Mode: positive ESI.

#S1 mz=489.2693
[70.0647, 67] = C4H8N+
[86.0964, 16] = C5H12N+
[98.0600, 7] = C5H8NO+
[104.0526, 7]
[116.0704, 25] = C5H10NO2+
[120.0805, 19]
[136.0755, 33] = C8H10NO+
[183.1489, 22]
[211.1442, 22]
[217.1333, 9] = C13H17N2O+
[233.1283, 36] = C13H17N2O2+
[245.1283, 86] = C14H17N2O2+
[246.1320, 12]
[263.1389, 14] = C14H19N2O3+
[279.1340, 21] = C14H19N2O4+
[374.2075, 17] = C20H28N3O4+ loss of C5H9NO2
[376.1849, 9] = C19H26N3O5+ loss of C6H11NO
[489.2707, 100] = C25H37N4O6+ (precursor)
ID: Tentatively CC(C)CC(N)C(=O)N1CCCC1C(=O)NC(Cc1ccc(O)cc1)C(=O)N1CCCC1C(=O)O or a related isomer (C25H36N4O6, [M+H]+). Likely class: Polypeptides. (p = 0.52). Elutes at 3.5 min.
Candidates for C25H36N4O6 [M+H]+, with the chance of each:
- CC(C)CC(N)C(=O)N1CCCC1C(=O)NC(Cc1ccc(O)cc1)C(=O)N1CCCC1C(=O)O, p=20%
- CCC(C)C(N)C(=O)N1CCCC1C(=O)NC(Cc1ccc(O)cc1)C(=O)N1CCCC1C(=O)O (in silico), p=3%
- something else, p=77%

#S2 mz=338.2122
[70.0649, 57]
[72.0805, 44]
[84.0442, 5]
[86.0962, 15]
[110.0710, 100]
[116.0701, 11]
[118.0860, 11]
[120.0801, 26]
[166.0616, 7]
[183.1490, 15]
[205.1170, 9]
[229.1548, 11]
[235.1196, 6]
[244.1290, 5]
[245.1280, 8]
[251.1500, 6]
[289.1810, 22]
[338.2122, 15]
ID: Fragments with one fitting formula: 118.0860 C5H12NO2+, 116.0701 C5H10NO2+, 86.0962 C5H12N+, 84.0442 C4H6NO+, 72.0805 C4H10N+, 70.0649 C4H8N+. Possible markers: 86.0962 (leucine or isoleucine immonium), 70.0649 (proline immonium). Elutes at 3.5 min.

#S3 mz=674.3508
[70.0647, 36] = C4H8N+
[110.0711, 4] = C5H8N3+
[115.0861, 4] = C5H11N2O+
[120.0804, 27]
[126.0542, 5] = C6H8NO2+
[147.0769, 6] = C5H11N2O3+
[195.1123, 4] = C10H15N2O2+
[198.1239, 6] = C9H16N3O2+
[217.1335, 30] = C13H17N2O+
[226.1189, 21] = C10H16N3O3+
[233.1280, 5] = C13H17N2O2+
[244.1293, 26]
[245.1283, 17] = C14H17N2O2+
[315.1664, 4]
[323.1706, 6]
[430.2297, 11] = C18H32N5O7+
[527.2825, 13]
[674.3500, 100] = C32H48N7O9+ (precursor)
ID: Tentatively CC(C)C(NC(=O)C(CO)NC(=O)C(CCC(N)=O)NC(=O)C1CCCN1C(=O)C1CCCN1C(=O)C(N)Cc1ccccc1)C(=O)O or a related isomer (C32H47N7O9, [M+H]+). Likely class: Polypeptides. (p = 0.52). Elutes at 3.5 min.
Candidates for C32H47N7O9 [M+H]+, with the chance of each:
- CC(C)C(NC(=O)C(CO)NC(=O)C(CCC(N)=O)NC(=O)C1CCCN1C(=O)C1CCCN1C(=O)C(N)Cc1ccccc1)C(=O)O, p=27%
- CC(N)C(=O)NC(C(=O)N1CCCC1C(=O)NC(Cc1ccc(O)cc1)C(=O)N1CCCC1C(=O)NC(CCC(N)=O)C(=O)O)C(C)C, p=5%
- CC(C)C(NC(=O)C1CCCN1C(=O)C(N)Cc1ccccc1)C(=O)NC(CO)C(=O)N1CCCC1C(=O)NC(CCC(N)=O)C(=O)O (in silico), p=4%
- something else, p=64%

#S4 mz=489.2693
[70.0646, 65] = C4H8N+
[86.0961, 15] = C5H12N+
[104.0524, 6]
[116.0704, 25] = C5H10NO2+
[120.0806, 17]
[136.0753, 39] = C8H10NO+
[183.1487, 22]
[211.1434, 22]
[217.1329, 9] = C13H17N2O+
[233.1280, 34] = C13H17N2O2+
[245.1282, 82] = C14H17N2O2+
[246.1314, 12]
[261.1233, 7] = C14H17N2O3+
[263.1385, 13] = C14H19N2O3+
[279.1334, 23] = C14H19N2O4+
[374.2067, 19] = C20H28N3O4+ loss of C5H9NO2
[376.1844, 9] = C19H26N3O5+ loss of C6H11NO
[489.2699, 100] = C25H37N4O6+ (precursor)
ID: Tentatively CC(C)CC(N)C(=O)N1CCCC1C(=O)NC(Cc1ccc(O)cc1)C(=O)N1CCCC1C(=O)O or a related isomer (C25H36N4O6, [M+H]+). (p = 0.52). Elutes at 3.5 min.
Candidates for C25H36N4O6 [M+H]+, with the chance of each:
- CC(C)CC(N)C(=O)N1CCCC1C(=O)NC(Cc1ccc(O)cc1)C(=O)N1CCCC1C(=O)O, p=20%
- CCC(C)C(N)C(=O)N1CCCC1C(=O)NC(Cc1ccc(O)cc1)C(=O)N1CCCC1C(=O)O (in silico), p=3%
- something else, p=77%

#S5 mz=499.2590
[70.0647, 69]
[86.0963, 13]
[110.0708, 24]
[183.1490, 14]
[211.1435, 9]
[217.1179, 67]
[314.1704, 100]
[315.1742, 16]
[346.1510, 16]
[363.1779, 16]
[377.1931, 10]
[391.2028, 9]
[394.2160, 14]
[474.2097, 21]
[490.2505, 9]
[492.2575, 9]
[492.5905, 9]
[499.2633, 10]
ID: Fragments with one fitting formula: 110.0708 C5H8N3+, 86.0963 C5H12N+, 70.0647 C4H8N+. Possible markers: 110.0708 (histidine immonium), 70.0647 (proline immonium). Elutes at 3.5 min.

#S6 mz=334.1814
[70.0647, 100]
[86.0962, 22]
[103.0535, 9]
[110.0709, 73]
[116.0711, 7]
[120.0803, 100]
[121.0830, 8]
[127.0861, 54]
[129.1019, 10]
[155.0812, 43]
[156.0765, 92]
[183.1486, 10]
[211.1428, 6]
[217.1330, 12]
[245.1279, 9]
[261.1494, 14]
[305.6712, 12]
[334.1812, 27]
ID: Fragments with one fitting formula: 116.0711 C5H10NO2+, 103.0535 C8H7+, 86.0962 C5H12N+, 70.0647 C4H8N+. Possible markers: 86.0962 (leucine or isoleucine immonium), 70.0647 (proline immonium). Elutes at 3.5 min.

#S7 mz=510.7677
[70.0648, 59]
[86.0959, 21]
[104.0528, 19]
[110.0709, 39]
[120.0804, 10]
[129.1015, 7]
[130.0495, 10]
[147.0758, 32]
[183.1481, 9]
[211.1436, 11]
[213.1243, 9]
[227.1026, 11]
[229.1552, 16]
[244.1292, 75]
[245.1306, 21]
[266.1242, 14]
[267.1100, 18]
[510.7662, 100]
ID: Fragments with one fitting formula: 147.0758 C5H11N2O3+, 130.0495 C5H8NO3+, 86.0959 C5H12N+, 70.0648 C4H8N+. Possible markers: 86.0959 (leucine or isoleucine immonium), 70.0648 (proline immonium). Elutes at 3.5 min.

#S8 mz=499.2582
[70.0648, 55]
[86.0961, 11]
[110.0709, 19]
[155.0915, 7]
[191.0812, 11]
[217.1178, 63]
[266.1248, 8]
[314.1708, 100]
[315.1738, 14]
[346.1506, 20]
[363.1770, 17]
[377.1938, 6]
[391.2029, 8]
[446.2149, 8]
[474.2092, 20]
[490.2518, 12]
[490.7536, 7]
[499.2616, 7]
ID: Fragments with one fitting formula: 86.0961 C5H12N+, 70.0648 C4H8N+. Possible markers: 70.0648 (proline immonium). Elutes at 3.5 min.

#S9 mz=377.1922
[70.0647, 47] = C4H8N+
[86.0599, 7] = C4H8NO+
[120.0807, 24]
[129.1022, 7] = C6H13N2O+
[131.0806, 10] = C5H11N2O2+
[136.0754, 16] = C8H10NO+
[159.0915, 21] = C10H11N2+
[172.0866, 22]
[198.0661, 9]
[200.0817, 8]
[216.0835, 13]
[217.1330, 7] = C13H17N2O+ loss of C3H12O7
[229.1545, 26] = C11H21N2O3+ loss of C5H8O5
[243.0872, 100] = C11H15O6+ loss of C5H14N2O2
[244.0909, 15]
[245.1284, 7] = C14H17N2O2+ loss of C2H12O6
[368.1850, 8]
[377.1919, 19] = C16H29N2O8+ (precursor)
ID: Ion formula probably C16H29N2O8+. This spectrum alone may not be enough to confirm it. (p = 0.63). Elutes at 3.5 min.

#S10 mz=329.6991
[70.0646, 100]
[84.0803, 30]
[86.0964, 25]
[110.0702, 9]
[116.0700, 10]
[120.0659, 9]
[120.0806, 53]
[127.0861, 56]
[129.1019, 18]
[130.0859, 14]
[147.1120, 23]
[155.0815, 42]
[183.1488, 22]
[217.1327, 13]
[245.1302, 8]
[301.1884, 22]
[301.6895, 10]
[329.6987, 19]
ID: Fragments with one fitting formula: 116.0700 C5H10NO2+, 86.0964 C5H12N+, 84.0803 C5H10N+, 70.0646 C4H8N+. Possible markers: 86.0964 (leucine or isoleucine immonium), 84.0803 (lysine or pipecolate immonium), 70.0646 (proline immonium). Elutes at 3.5 min.

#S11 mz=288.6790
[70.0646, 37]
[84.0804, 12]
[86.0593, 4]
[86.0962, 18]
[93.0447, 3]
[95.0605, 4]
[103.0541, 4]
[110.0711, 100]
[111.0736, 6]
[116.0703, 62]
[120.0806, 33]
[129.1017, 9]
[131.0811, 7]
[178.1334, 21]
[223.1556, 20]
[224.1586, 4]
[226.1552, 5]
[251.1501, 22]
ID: Fragments with one fitting formula: 86.0962 C5H12N+, 84.0804 C5H10N+, 70.0646 C4H8N+. Possible markers: 86.0962 (leucine or isoleucine immonium), 70.0646 (proline immonium). Elutes at 3.5 min.

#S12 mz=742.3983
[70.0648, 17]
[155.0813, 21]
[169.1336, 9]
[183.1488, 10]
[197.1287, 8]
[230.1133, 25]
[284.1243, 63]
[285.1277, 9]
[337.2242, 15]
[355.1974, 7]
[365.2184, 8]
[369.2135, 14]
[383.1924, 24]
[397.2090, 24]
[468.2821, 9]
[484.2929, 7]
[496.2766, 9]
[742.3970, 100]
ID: Fragments with one fitting formula: 169.1336 C9H17N2O+, 70.0648 C4H8N+. Possible markers: 70.0648 (proline immonium). Elutes at 3.5 min.

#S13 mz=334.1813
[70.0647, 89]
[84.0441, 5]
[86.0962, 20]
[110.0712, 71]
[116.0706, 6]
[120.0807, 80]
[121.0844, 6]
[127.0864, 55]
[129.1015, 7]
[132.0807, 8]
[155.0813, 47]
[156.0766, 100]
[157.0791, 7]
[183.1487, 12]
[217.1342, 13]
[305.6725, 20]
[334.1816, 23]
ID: Fragments with one fitting formula: 132.0807 C9H10N+, 116.0706 C5H10NO2+, 86.0962 C5H12N+, 70.0647 C4H8N+. Possible markers: 86.0962 (leucine or isoleucine immonium), 70.0647 (proline immonium). Elutes at 3.5 min.

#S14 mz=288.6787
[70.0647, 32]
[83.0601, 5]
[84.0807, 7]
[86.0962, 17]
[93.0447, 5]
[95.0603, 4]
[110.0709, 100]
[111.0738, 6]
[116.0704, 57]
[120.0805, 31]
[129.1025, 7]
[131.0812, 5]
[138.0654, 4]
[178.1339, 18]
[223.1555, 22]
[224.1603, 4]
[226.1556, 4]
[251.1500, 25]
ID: Fragments with one fitting formula: 86.0962 C5H12N+, 84.0807 C5H10N+, 70.0647 C4H8N+. Possible markers: 86.0962 (leucine or isoleucine immonium), 70.0647 (proline immonium). Elutes at 3.5 min.

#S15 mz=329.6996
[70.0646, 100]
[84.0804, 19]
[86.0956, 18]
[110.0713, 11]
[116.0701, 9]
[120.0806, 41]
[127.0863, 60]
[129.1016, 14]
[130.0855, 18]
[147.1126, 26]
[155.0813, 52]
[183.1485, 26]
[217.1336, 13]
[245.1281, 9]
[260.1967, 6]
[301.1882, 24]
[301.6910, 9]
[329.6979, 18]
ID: Fragments with one fitting formula: 116.0701 C5H10NO2+, 86.0956 C5H12N+, 84.0804 C5H10N+, 70.0646 C4H8N+. Possible markers: 86.0956 (leucine or isoleucine immonium), 84.0804 (lysine or pipecolate immonium), 70.0646 (proline immonium). Elutes at 3.6 min.

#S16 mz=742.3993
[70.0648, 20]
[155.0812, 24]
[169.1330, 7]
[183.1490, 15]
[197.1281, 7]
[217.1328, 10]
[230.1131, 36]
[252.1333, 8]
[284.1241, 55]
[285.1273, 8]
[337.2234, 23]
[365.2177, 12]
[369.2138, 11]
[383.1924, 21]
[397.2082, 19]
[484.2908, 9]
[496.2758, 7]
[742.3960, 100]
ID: Fragments with one fitting formula: 70.0648 C4H8N+. Possible markers: 70.0648 (proline immonium). Elutes at 3.6 min.

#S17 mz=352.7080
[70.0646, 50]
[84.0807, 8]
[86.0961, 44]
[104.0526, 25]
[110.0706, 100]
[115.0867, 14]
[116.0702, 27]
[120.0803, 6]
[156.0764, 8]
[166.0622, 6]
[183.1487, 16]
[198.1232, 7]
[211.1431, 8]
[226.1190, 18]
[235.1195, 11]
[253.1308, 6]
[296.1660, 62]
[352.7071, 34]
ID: Fragments with one fitting formula: 116.0702 C5H10NO2+, 115.0867 C5H11N2O+, 110.0706 C5H8N3+, 86.0961 C5H12N+, 84.0807 C5H10N+, 70.0646 C4H8N+. Possible markers: 110.0706 (histidine immonium), 86.0961 (leucine or isoleucine immonium), 70.0646 (proline immonium). Elutes at 3.6 min.

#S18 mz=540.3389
[70.0648, 63] = C4H8N+
[86.0963, 34] = C5H12N+
[98.0597, 16] = C5H8NO+
[110.0710, 11] = C5H8N3+
[126.0548, 18] = C6H8NO2+
[183.1489, 52]
[195.1128, 8] = C10H15N2O2+
[211.1437, 55]
[212.1466, 6]
[215.1394, 9] = C10H19N2O3+
[217.1172, 8] = C9H17N2O4+
[233.1486, 7] = C10H21N2O4+
[308.1973, 7] = C16H26N3O3+
[314.1713, 7] = C14H24N3O5+
[330.2022, 20] = C15H28N3O5+
[427.2547, 26] = C20H35N4O6+ loss of C6H11NO
[428.2568, 6]
[540.3383, 100] = C26H46N5O7+ (precursor)
ID: Tentatively CCC(C)C(N)C(=O)N1CCCC1C(=O)N1CCCC1C(=O)NC(CC(C)C)C(=O)NC(C(=O)O)C(C)O or a related isomer (C26H45N5O7, [M+H]+). (p = 0.52). Elutes at 3.6 min.
Candidates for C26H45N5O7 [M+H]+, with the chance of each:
- CCC(C)C(N)C(=O)N1CCCC1C(=O)N1CCCC1C(=O)NC(CC(C)C)C(=O)NC(C(=O)O)C(C)O, p=28%
- CCC(C)C(N)C(=O)N1CCCC1C(=O)N1CCCC1C(=O)NC(C(=O)NC(C(=O)O)C(C)O)C(C)CC (in silico), p=3%
- CC(C)CC(N)C(=O)N1CCCC1C(=O)N1CCCC1C(=O)NC(CC(C)C)C(=O)NC(C(=O)O)C(C)O (in silico), p=3%
- something else, p=66%

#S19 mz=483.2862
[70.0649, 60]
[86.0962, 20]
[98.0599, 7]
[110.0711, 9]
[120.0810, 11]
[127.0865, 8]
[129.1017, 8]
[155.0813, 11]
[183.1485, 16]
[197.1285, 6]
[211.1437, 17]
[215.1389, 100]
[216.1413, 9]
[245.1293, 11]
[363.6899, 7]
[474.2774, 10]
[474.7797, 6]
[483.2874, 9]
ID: Fragments with one fitting formula: 86.0962 C5H12N+, 70.0649 C4H8N+. Possible markers: 86.0962 (leucine or isoleucine immonium), 70.0649 (proline immonium). Elutes at 3.6 min.

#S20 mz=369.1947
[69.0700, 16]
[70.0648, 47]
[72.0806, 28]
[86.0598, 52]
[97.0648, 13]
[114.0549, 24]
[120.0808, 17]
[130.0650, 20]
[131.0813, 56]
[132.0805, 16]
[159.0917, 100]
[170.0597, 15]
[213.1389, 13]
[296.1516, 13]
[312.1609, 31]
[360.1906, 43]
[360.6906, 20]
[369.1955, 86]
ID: Fragments with one fitting formula: 132.0805 C9H10N+, 131.0813 C5H11N2O2+, 130.0650 C9H8N+, 114.0549 C5H8NO2+, 86.0598 C4H8NO+, 72.0806 C4H10N+, 70.0648 C4H8N+, 69.0700 C5H9+. Possible markers: 130.0650 (indole methylene), 70.0648 (proline immonium). Elutes at 3.6 min.

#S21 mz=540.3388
[70.0649, 55] = C4H8N+
[86.0963, 30] = C5H12N+
[98.0597, 13] = C5H8NO+
[110.0714, 10] = C5H8N3+
[126.0547, 15] = C6H8NO2+
[183.1494, 51]
[195.1127, 9] = C10H15N2O2+
[211.1439, 54]
[212.1471, 7]
[215.1396, 8] = C10H19N2O3+
[217.1195, 9] = C12H15N3O+•
[233.1503, 7] = C10H21N2O4+
[312.1924, 6]
[314.1712, 8] = C14H24N3O5+
[330.2026, 24] = C15H28N3O5+
[427.2550, 24] = C20H35N4O6+ loss of C6H11NO
[428.2584, 6]
[540.3391, 100] = C26H46N5O7+ (precursor)
ID: Tentatively CCC(C)C(N)C(=O)N1CCCC1C(=O)N1CCCC1C(=O)NC(CC(C)C)C(=O)NC(C(=O)O)C(C)O or a related isomer (C26H45N5O7, [M+H]+). (p = 0.52). Elutes at 3.6 min.
Candidates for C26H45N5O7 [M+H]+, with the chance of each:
- CCC(C)C(N)C(=O)N1CCCC1C(=O)N1CCCC1C(=O)NC(CC(C)C)C(=O)NC(C(=O)O)C(C)O, p=28%
- CCC(C)C(N)C(=O)N1CCCC1C(=O)N1CCCC1C(=O)NC(C(=O)NC(C(=O)O)C(C)O)C(C)CC (in silico), p=3%
- CC(C)CC(N)C(=O)N1CCCC1C(=O)N1CCCC1C(=O)NC(CC(C)C)C(=O)NC(C(=O)O)C(C)O (in silico), p=3%
- something else, p=66%

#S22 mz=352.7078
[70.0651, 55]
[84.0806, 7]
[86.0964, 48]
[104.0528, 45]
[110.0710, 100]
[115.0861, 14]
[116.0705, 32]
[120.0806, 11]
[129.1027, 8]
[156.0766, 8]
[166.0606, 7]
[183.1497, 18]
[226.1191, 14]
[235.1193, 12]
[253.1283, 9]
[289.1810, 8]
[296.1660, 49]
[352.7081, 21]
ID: Fragments with one fitting formula: 129.1027 C6H13N2O+, 116.0705 C5H10NO2+, 115.0861 C5H11N2O+, 86.0964 C5H12N+, 84.0806 C5H10N+, 70.0651 C4H8N+. Possible markers: 86.0964 (leucine or isoleucine immonium), 70.0651 (proline immonium). Elutes at 3.6 min.

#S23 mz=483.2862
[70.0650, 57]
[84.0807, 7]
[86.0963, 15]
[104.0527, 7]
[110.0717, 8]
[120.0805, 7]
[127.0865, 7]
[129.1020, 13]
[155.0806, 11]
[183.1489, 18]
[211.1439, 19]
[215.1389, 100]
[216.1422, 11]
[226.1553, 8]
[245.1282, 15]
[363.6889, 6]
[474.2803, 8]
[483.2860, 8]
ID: Fragments with one fitting formula: 86.0963 C5H12N+, 84.0807 C5H10N+, 70.0650 C4H8N+. Possible markers: 70.0650 (proline immonium). Tentative formulas, best first: C28H39N2O5+ (85% of fragment height). Elutes at 3.6 min.

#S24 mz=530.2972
[70.0647, 75] = C4H8N+
[72.0804, 9] = C4H10N+
[86.0962, 20] = C5H12N+
[98.0595, 6] = C5H8NO+
[110.0709, 11] = C5H8N3+
[120.0803, 36]
[127.0866, 22] = C6H11N2O+
[129.1018, 13] = C6H13N2O+
[155.0813, 33] = C7H11N2O2+
[156.0802, 8] = C11H10N+
[169.1340, 8] = C9H17N2O+
[183.1495, 15]
[211.1449, 8]
[217.1323, 12] = C13H17N2O+
[229.1543, 56] = C11H21N2O3+
[245.1290, 10] = C14H17N2O2+
[286.1765, 15] = C13H24N3O4+
[530.2959, 100] = C27H40N5O6+ (precursor)
ID: Tentatively CCC(C)C(NC(=O)C1CCCN1C(=O)CNC(=O)C1CCCN1C(=O)C(N)Cc1ccccc1)C(=O)O or a related isomer (C27H39N5O6, [M+H]+). (p = 0.53). Elutes at 3.6 min.
Candidates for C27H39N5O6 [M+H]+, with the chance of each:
- CCC(C)C(NC(=O)C1CCCN1C(=O)CNC(=O)C1CCCN1C(=O)C(N)Cc1ccccc1)C(=O)O, p=40%
- CC(C)CC(NC(=O)C1CCCN1C(=O)CNC(=O)C1CCCN1C(=O)C(N)Cc1ccccc1)C(=O)O (in silico), p=4%
- something else, p=56%

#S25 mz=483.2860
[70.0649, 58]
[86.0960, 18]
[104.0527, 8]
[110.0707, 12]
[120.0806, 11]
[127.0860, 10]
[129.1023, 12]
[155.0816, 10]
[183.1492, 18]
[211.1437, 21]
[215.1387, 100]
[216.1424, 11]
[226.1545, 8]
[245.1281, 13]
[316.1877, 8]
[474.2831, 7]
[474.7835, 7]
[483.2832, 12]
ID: Fragments with one fitting formula: 129.1023 C6H13N2O+, 110.0707 C5H8N3+, 86.0960 C5H12N+, 70.0649 C4H8N+. Possible markers: 86.0960 (leucine or isoleucine immonium), 70.0649 (proline immonium). Elutes at 3.6 min.

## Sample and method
Source: Burkholderia
Instrument: impact
Medium: LB
Extract: solid-phase extraction
Strain: Burkholderia multivorans CF-2
Time: 48 h
Study: Burkholderia trimethoprim LB
